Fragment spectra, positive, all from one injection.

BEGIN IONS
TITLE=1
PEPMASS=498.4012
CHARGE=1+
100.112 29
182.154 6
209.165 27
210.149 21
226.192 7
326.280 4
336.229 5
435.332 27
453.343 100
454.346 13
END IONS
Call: Mass differences fit C2H7N to 453.343. Fragments with one fitting formula: 100.112 C6H14N+. RT 180 s.

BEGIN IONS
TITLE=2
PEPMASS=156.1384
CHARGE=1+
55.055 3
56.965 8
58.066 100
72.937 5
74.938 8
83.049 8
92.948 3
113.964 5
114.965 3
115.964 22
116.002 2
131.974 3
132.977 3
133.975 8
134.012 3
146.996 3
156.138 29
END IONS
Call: Likely Triacetonamine, CC1(C)CC(=O)CC(C)(C)N1 (C9H17NO, [M+H]+). Class: Piperidines. Estimated probability 0.84. RT 21 s.
Structure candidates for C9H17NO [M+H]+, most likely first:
  Triacetonamine, CC1(C)CC(=O)CC(C)(C)N1, p=0.84
  other, p=0.16
Peaks:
  156.138: C9H18NO+ precursor
  83.049: C5H7O+ (loss of C4H11N)
  58.066: C3H8N+ (loss of C6H10O)

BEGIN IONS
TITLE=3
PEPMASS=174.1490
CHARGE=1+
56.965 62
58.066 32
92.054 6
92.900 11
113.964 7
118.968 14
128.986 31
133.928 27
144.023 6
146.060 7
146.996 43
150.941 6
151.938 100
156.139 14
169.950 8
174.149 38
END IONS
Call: Tentative composition C9H20NO2+. Some main peaks are unassigned, so the spectrum may be mixed. RT 22 s.

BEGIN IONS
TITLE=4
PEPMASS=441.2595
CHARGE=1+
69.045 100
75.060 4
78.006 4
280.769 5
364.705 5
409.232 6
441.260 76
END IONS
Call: Tentative formulas, best first: C22H37N2O7+ 0.13. Fragments with one fitting formula: 69.045 C3H5N2+. RT 198 s.

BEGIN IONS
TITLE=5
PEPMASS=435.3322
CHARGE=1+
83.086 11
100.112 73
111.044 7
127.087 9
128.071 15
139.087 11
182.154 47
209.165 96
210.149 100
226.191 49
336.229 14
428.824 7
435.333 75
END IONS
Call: C24H43N4O3+; most likely C24H42N4O3 as [M+H]+. No structure assigned. Estimated probability 0.73. RT 180 s.
Peaks:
  435.333: C24H43N4O3+ precursor
  336.229: C18H30N3O3+ (loss of C6H13N)
  226.191: C12H24N3O+
  210.149: C12H20NO2+
  209.165: C12H21N2O+
  182.154: C11H20NO+
  139.087: C7H11N2O+
  128.071: C6H10NO2+
  127.087: C6H11N2O+
  111.044: C6H7O2+
  100.112: C6H14N+
  83.086: C6H11+

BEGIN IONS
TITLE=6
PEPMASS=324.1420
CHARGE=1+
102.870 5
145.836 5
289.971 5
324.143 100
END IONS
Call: Tentative composition C20H22NOS+. RT 157 s.

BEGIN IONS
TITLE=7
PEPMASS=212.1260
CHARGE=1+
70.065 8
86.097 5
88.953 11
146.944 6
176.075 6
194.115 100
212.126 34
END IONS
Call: Tentative formulas, best first: C9H19NNaO3+ 0.20. Mass differences fit H2O to 194.115. Fragments with one fitting formula: 86.097 C5H12N+, 70.065 C4H8N+. RT 156 s.

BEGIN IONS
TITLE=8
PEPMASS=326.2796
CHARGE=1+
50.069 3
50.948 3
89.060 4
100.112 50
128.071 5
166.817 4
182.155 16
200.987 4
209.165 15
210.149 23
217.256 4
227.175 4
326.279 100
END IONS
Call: C18H36N3O2+; most likely C18H35N3O2 as [M+H]+. No structure assigned. Estimated probability 0.79. RT 180 s.
Structure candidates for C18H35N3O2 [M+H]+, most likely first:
  C=CCCCCNC(=O)CCCCC(=O)NCCCCCCN (in silico), p=0.13
  other, p=0.87
Peaks:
  326.279: C18H36N3O2+ precursor
  227.175: C12H23N2O2+ (loss of C6H13N)
  210.149: C12H20NO2+
  209.165: C12H21N2O+
  182.155: C11H20NO+
  128.071: C6H10NO2+
  100.112: C6H14N+

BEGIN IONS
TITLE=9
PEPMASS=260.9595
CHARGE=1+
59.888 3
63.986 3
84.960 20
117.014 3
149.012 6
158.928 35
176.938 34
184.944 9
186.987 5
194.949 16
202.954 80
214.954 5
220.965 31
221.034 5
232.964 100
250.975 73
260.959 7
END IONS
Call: Reads as inorganic or metal-containing ion. Estimated probability 0.80. RT 18 s.

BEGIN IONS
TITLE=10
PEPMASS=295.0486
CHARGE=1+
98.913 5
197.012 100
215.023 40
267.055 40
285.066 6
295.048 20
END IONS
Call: Reads as metal adduct ion. Estimated probability 0.83. RT 206 s.

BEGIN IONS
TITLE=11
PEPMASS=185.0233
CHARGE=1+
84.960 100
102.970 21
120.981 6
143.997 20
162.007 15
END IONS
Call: Likely calcium adduct ion: CaC5H9N2O3+. Estimated probability 0.93. RT 54 s.

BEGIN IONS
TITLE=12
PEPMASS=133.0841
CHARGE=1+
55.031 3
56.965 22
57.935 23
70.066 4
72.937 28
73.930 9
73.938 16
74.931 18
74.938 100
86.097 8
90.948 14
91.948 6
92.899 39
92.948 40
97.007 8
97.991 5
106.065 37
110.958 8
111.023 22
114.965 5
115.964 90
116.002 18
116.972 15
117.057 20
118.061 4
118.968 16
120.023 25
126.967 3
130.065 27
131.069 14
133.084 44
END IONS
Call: Unknown. RT 21 s.

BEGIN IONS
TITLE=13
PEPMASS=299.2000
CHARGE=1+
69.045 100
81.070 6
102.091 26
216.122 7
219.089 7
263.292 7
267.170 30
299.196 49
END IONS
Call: Fragments with one fitting formula: 81.070 C6H9+, 69.045 C3H5N2+. RT 162 s.

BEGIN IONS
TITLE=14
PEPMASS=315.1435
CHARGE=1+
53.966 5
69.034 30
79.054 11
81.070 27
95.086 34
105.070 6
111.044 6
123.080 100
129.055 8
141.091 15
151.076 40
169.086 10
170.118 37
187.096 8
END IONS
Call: Mass differences fit C6H10O4 to 169.086. Fragments with one fitting formula: 170.118 C9H16NO2+, 141.091 C8H13O2+, 129.055 C6H9O3+, 105.070 C8H9+, 95.086 C7H11+, 81.070 C6H9+, 79.054 C6H7+, 69.034 C4H5O+. RT 181 s.

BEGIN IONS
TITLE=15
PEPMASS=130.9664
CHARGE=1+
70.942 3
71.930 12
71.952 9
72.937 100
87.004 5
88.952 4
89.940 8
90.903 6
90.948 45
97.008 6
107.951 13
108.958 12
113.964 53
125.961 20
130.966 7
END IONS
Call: Reads as inorganic or metal-containing ion. Estimated probability 0.80. RT 76 s.

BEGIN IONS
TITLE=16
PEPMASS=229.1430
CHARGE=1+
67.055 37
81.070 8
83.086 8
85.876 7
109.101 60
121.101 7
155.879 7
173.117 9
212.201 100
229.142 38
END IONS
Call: Tentative composition C12H21O4+. The call may need more than this one scan. RT 197 s.

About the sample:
Acquired on: Q Exactive
Method: C18 positive mode Q Exactive
Run type: blank
Study: ONR Primary - Human-Plasma
Keywords: GNPS, metabolomics, sleep, humans
